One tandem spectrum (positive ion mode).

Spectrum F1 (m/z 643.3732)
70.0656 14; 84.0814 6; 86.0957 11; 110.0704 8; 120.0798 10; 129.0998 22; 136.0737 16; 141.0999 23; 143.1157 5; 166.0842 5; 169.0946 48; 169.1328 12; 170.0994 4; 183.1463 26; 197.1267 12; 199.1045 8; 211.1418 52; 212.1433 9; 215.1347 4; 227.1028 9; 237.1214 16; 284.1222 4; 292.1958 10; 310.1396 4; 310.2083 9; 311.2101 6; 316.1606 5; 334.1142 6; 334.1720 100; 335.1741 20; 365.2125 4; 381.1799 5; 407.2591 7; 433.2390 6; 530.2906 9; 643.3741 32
Small ions: 86.0957 C5H12N+, 84.0814 C5H10N+, 70.0656 C4H8N+. No confident formula. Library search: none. RT 260 s.

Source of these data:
Source given for the study: food metagenome
Instrument: maXis
This injection: material: Chuck_roast_raw
Study: Qemistree Food data set with inputs
Tags: food, metabolome, Global FoodOmics
